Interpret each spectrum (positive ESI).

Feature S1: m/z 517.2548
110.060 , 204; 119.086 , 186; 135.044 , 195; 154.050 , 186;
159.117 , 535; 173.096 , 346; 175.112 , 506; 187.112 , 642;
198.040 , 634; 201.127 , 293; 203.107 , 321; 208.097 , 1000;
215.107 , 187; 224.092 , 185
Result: Best ion formula, uncertain: C27H37N2O8+. Confidence 0.57. Elutes at 224 s.
Fragment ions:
  110.060 C6H8NO+
  119.086 C9H11+
  135.044 C8H7O2+
  154.050 C7H8NO3+
  159.117 C12H15+
  173.096 C12H13O+
  175.112 C12H15O+
  187.112 C13H15O+
  198.040 C8H8NO5+
  201.127 C14H17O+
  203.107 C13H15O2+
  208.097 C11H14NO3+
  215.107 C14H15O2+
  224.092 C11H14NO4+

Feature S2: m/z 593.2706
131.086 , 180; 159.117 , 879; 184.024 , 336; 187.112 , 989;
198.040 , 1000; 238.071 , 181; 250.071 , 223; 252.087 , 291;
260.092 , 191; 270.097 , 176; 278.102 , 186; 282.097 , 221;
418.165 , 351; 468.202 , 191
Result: C29H41N2O11+; most likely C29H40N2O11 as [M+H]+. No structure assigned. Confidence 0.84. Elutes at 227 s.
Fragment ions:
  131.086 C10H11+
  159.117 C12H15+
  184.024 C7H6NO5+
  187.112 C13H15O+
  198.040 C8H8NO5+
  238.071 C11H12NO5+
  250.071 C12H12NO5+
  252.087 C12H14NO5+
  260.092 C14H14NO4+
  270.097 C12H16NO6+
  278.102 C14H16NO5+
  282.097 C13H16NO6+
  468.202 C26H30NO7+ (C3H11NO4 lost)

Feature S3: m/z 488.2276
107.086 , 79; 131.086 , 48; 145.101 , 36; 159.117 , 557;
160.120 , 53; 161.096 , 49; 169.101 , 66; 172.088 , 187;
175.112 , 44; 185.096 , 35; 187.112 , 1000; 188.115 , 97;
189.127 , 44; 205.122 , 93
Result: Best ion formula, uncertain: C26H34NO8+. Confidence 0.77. Elutes at 227 s.
Fragment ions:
  107.086 C8H11+
  131.086 C10H11+
  159.117 C12H15+
  161.096 C11H13O+
  169.101 C13H13+
  172.088 C12H12O+•
  175.112 C12H15O+
  187.112 C13H15O+
  189.127 C13H17O+
  205.122 C13H17O2+

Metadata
Source: Streptomyces sp.
Instrument: Q Exactive
Extract: methanol
Time: 14 days
Medium: ISP-2 agar
Method: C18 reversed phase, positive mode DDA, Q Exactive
Material: culture extract
Data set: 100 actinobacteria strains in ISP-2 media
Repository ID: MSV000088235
